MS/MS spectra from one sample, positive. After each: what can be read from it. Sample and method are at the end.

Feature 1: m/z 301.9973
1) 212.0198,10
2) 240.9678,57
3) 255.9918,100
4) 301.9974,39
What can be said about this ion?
Likely metal adduct ion. RT 388 s.

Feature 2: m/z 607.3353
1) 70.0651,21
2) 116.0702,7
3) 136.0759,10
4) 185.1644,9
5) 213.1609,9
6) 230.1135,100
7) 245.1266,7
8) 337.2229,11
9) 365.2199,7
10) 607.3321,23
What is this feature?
By mass alone: 116.0702 C5H10NO2+, 70.0651 C4H8N+. Commonly read as 70.0651 (proline immonium), though other structures fit. RT 388 s.

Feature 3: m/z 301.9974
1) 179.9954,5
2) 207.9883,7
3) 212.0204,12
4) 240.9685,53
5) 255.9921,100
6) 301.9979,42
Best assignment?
Likely metal adduct ion. RT 389 s.

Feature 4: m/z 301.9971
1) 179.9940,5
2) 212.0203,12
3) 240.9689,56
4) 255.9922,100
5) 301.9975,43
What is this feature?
Likely metal adduct ion. RT 390 s.

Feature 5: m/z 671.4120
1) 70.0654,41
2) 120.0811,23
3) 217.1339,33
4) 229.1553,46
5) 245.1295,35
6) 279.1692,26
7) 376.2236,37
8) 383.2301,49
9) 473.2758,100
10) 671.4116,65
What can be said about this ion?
Ion C35H55N6O7+, likely [M+H]+ of C35H54N6O7; structure open. Class: Polypeptides. This scan alone may not settle the call. RT 394 s.
Structure candidates for C35H54N6O7 [M+H]+, most likely first: CC(C)CC(NC(=O)C(Cc1ccccc1)NC(=O)C1CCCN1C(=O)C1CCCN1C(=O)C(NC(=O)C(N)C(C)C)C(C)C)C(=O)O: 0.46 | CCC(C)C(NC(=O)C(Cc1ccccc1)NC(=O)C1CCCN1C(=O)C1CCCN1C(=O)C(NC(=O)C(N)C(C)C)C(C)C)C(=O)O (in silico): 0.04 | something else: 0.50
Peak formulas, by exact mass: 70.0654 = C4H8N+ | 120.0811 = C8H10N+ | 217.1339 = C13H17N2O+ | 229.1553 = C11H21N2O3+ | 279.1692 = C15H23N2O3+ | 671.4116 = C35H55N6O7+ (precursor)

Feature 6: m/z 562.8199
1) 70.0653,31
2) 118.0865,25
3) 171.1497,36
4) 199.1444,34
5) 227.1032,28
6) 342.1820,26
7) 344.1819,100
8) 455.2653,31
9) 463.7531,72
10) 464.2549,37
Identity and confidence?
By mass alone: 118.0865 C5H12NO2+, 70.0653 C4H8N+. Commonly read as 70.0653 (proline immonium), though other structures fit. RT 396 s.

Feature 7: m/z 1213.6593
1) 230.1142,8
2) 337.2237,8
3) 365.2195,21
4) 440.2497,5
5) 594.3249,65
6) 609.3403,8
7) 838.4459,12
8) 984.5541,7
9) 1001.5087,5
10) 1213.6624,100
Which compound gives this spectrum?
Ion formula probably C61H89N12O14+. RT 397 s.

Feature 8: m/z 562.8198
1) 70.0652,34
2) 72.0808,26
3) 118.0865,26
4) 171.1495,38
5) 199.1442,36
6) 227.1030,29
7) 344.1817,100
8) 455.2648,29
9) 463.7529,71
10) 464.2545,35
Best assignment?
By mass alone: 118.0865 C5H12NO2+, 72.0808 C4H10N+, 70.0652 C4H8N+. Commonly read as 70.0652 (proline immonium), though other structures fit. RT 397 s.

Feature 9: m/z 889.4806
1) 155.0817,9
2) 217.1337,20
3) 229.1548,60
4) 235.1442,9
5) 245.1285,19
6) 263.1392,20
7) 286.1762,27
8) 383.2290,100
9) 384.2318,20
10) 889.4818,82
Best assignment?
Tentatively CCC(C)C(NC(=O)C1CCCN1C(=O)CNC(=O)C1CCCN1C(=O)C(Cc1ccccc1)NC(=O)C1CCCN1C(=O)C(Cc1ccc(O)cc1)NC(=O)C(N)C(C)C)C(=O)O or a related isomer (C46H64N8O10, [M+H]+). Class: Carboxylic acids and derivatives. RT 398 s.
Structure candidates for C46H64N8O10 [M+H]+, most likely first: CCC(C)C(NC(=O)C1CCCN1C(=O)CNC(=O)C1CCCN1C(=O)C(Cc1ccccc1)NC(=O)C1CCCN1C(=O)C(Cc1ccc(O)cc1)NC(=O)C(N)C(C)C)C(=O)O: 0.38 | something else: 0.62
Peak formulas, by exact mass: 155.0817 = C7H11N2O2+ | 217.1337 = C13H17N2O+ | 229.1548 = C11H21N2O3+ | 235.1442 = C13H19N2O2+ | 263.1392 = C14H19N2O3+ | 889.4818 = C46H65N8O10+ (precursor)

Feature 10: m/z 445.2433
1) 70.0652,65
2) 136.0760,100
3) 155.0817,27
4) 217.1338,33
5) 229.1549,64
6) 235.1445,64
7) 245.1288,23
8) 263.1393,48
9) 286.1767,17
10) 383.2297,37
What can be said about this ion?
Candidate ion formulas, none certain: C23H33N4O5+ 0.17. By mass alone: 70.0652 C4H8N+. Commonly read as 70.0652 (proline immonium), though other structures fit. RT 398 s.

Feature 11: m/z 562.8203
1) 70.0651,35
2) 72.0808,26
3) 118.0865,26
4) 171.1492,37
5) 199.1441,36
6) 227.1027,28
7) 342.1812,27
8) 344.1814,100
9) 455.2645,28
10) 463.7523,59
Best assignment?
By mass alone: 118.0865 C5H12NO2+, 72.0808 C4H10N+, 70.0651 C4H8N+. Commonly read as 70.0651 (proline immonium), though other structures fit. RT 399 s.

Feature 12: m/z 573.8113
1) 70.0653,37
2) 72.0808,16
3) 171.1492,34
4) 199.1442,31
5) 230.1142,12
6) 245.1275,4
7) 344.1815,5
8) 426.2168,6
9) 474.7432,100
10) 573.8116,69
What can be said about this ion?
By mass alone: 72.0808 C4H10N+, 70.0653 C4H8N+. Commonly read as 70.0653 (proline immonium), though other structures fit. RT 399 s.

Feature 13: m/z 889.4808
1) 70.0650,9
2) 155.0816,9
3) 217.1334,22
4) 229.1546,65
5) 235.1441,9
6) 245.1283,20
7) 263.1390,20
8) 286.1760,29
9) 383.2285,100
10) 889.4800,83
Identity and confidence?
Tentatively CCC(C)C(NC(=O)C1CCCN1C(=O)CNC(=O)C1CCCN1C(=O)C(Cc1ccccc1)NC(=O)C1CCCN1C(=O)C(Cc1ccc(O)cc1)NC(=O)C(N)C(C)C)C(=O)O or a related isomer (C46H64N8O10, [M+H]+). Class: Carboxylic acids and derivatives. RT 399 s.
Structure candidates for C46H64N8O10 [M+H]+, most likely first: CCC(C)C(NC(=O)C1CCCN1C(=O)CNC(=O)C1CCCN1C(=O)C(Cc1ccccc1)NC(=O)C1CCCN1C(=O)C(Cc1ccc(O)cc1)NC(=O)C(N)C(C)C)C(=O)O: 0.37 | CCC(C)C(NC(=O)C1CCCN1C(=O)CNC(=O)C1CCCN1C(=O)C(Cc1ccccc1)NC(=O)C1CCCN1C(=O)C(NC(=O)C(N)Cc1ccc(O)cc1)C(C)C)C(=O)O (in silico): 0.03 | something else: 0.60
Peak formulas, by exact mass: 70.0650 = C4H8N+ | 155.0816 = C7H11N2O2+ | 217.1334 = C13H17N2O+ | 229.1546 = C11H21N2O3+ | 235.1441 = C13H19N2O2+ | 245.1283 = C14H17N2O2+ | 263.1390 = C14H19N2O3+ | 889.4800 = C46H65N8O10+ (precursor)

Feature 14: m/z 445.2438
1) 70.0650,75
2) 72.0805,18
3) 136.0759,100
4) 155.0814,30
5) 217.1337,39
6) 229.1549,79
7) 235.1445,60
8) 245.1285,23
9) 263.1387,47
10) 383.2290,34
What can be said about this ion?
Candidate ion formulas, none certain: C23H33N4O5+ 0.11. By mass alone: 72.0805 C4H10N+, 70.0650 C4H8N+. Commonly read as 70.0650 (proline immonium), though other structures fit. RT 399 s.

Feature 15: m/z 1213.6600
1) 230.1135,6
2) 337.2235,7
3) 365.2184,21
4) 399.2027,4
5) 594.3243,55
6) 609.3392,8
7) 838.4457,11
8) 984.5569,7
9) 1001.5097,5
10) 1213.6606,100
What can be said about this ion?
Ion formula probably C61H89N12O14+. RT 399 s.

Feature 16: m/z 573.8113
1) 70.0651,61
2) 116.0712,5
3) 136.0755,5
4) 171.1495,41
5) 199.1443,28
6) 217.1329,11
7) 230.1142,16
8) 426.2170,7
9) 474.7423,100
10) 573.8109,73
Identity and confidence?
By mass alone: 116.0712 C5H10NO2+, 70.0651 C4H8N+. Commonly read as 70.0651 (proline immonium), though other structures fit. RT 400 s.

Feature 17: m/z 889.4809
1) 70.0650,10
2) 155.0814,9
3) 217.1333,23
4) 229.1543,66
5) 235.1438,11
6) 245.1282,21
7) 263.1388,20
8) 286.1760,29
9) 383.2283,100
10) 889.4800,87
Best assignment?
Tentatively CCC(C)C(NC(=O)C1CCCN1C(=O)CNC(=O)C1CCCN1C(=O)C(Cc1ccccc1)NC(=O)C1CCCN1C(=O)C(Cc1ccc(O)cc1)NC(=O)C(N)C(C)C)C(=O)O or a related isomer (C46H64N8O10, [M+H]+). Class: Carboxylic acids and derivatives. RT 400 s.
Structure candidates for C46H64N8O10 [M+H]+, most likely first: CCC(C)C(NC(=O)C1CCCN1C(=O)CNC(=O)C1CCCN1C(=O)C(Cc1ccccc1)NC(=O)C1CCCN1C(=O)C(Cc1ccc(O)cc1)NC(=O)C(N)C(C)C)C(=O)O: 0.37 | CCC(C)C(NC(=O)C1CCCN1C(=O)CNC(=O)C1CCCN1C(=O)C(Cc1ccccc1)NC(=O)C1CCCN1C(=O)C(NC(=O)C(N)Cc1ccc(O)cc1)C(C)C)C(=O)O (in silico): 0.03 | something else: 0.60
Peak formulas, by exact mass: 70.0650 = C4H8N+ | 155.0814 = C7H11N2O2+ | 217.1333 = C13H17N2O+ | 229.1543 = C11H21N2O3+ | 235.1438 = C13H19N2O2+ | 245.1282 = C14H17N2O2+ | 263.1388 = C14H19N2O3+ | 889.4800 = C46H65N8O10+ (precursor)

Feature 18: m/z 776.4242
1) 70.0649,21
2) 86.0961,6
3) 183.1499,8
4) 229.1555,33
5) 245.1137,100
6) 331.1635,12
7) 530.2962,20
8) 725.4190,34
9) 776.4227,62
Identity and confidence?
By mass alone: 86.0961 C5H12N+, 70.0649 C4H8N+. Commonly read as 70.0649 (proline immonium), though other structures fit. RT 401 s.

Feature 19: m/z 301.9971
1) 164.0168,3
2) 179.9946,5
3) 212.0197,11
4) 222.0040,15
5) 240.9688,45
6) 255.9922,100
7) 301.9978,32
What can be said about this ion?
Likely metal adduct ion. RT 403 s.

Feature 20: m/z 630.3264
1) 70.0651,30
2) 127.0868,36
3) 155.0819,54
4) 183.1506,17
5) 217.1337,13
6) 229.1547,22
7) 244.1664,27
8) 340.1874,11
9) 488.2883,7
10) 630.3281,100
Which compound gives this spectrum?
By mass alone: 70.0651 C4H8N+. Commonly read as 70.0651 (proline immonium), though other structures fit. RT 404 s.

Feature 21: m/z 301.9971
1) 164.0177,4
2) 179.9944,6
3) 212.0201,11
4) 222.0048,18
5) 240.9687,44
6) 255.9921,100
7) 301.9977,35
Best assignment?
Likely metal adduct ion. RT 404 s.

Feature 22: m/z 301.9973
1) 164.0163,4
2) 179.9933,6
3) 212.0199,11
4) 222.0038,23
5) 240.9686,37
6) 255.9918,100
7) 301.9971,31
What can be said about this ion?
Likely metal adduct ion. RT 406 s.

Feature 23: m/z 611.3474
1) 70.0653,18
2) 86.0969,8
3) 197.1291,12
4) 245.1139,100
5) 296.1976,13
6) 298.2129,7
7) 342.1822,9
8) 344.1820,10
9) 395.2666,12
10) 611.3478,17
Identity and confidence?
By mass alone: 86.0969 C5H12N+, 70.0653 C4H8N+. Commonly read as 70.0653 (proline immonium), though other structures fit. RT 410 s.

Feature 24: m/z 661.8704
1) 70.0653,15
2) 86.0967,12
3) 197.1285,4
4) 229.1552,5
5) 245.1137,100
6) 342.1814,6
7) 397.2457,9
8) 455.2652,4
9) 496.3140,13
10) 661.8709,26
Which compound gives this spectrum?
By mass alone: 86.0967 C5H12N+, 70.0653 C4H8N+. Commonly read as 70.0653 (proline immonium), though other structures fit. RT 411 s.

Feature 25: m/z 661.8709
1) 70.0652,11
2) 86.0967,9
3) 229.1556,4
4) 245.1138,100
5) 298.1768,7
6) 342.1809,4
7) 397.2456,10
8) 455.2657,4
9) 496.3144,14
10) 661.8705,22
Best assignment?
By mass alone: 86.0967 C5H12N+, 70.0652 C4H8N+. RT 411 s.

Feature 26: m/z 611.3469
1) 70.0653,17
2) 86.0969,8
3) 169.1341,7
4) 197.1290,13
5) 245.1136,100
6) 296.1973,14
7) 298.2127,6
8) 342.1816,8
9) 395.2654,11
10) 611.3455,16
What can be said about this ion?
By mass alone: 86.0969 C5H12N+, 70.0653 C4H8N+. Commonly read as 70.0653 (proline immonium), though other structures fit. RT 413 s.

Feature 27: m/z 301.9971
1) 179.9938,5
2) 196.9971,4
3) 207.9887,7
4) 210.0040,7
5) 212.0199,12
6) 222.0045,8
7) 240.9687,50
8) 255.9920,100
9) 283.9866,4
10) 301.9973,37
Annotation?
Likely metal adduct ion. RT 420 s.

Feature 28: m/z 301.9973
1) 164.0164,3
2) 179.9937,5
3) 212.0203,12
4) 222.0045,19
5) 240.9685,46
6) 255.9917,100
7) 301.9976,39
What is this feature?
Likely metal adduct ion. RT 421 s.

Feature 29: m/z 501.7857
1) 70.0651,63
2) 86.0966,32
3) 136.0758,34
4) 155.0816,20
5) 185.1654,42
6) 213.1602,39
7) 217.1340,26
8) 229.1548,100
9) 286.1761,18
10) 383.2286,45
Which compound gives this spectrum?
By mass alone: 86.0966 C5H12N+, 70.0651 C4H8N+. Commonly read as 86.0966 (leucine or isoleucine immonium), 70.0651 (proline immonium), though other structures fit. RT 423 s.

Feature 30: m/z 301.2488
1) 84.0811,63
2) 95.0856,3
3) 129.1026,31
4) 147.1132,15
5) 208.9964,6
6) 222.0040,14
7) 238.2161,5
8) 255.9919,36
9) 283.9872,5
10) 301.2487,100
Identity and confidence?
[M+H]+ of C16H32N2O3; best candidate, uncertain: Lys-C10:0, CCCCCCCCCC(=O)NC(CCCCN)C(=O)O. Class: Carboxylic acids and derivatives. RT 425 s.
Structure candidates for C16H32N2O3 [M+H]+, most likely first: Lys-C10:0, CCCCCCCCCC(=O)NC(CCCCN)C(=O)O: 0.59 | something else: 0.41
Peak formulas, by exact mass: 84.0811 = C5H10N+ | 95.0856 = C7H11+ | 129.1026 = C6H13N2O+ (loss of C10H20O2) | 147.1132 = C6H15N2O2+ (loss of C10H18O) | 238.2161 = C15H28NO+ (loss of CH5NO2) | 301.2487 = C16H33N2O3+ (precursor)

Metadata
Organism: Burkholderia cenocepacia
MS platform: impact II
Extract: solid-phase extraction
Time: 48 h
Strain: J21315
Medium: LB
Treatment: untreated control
Title: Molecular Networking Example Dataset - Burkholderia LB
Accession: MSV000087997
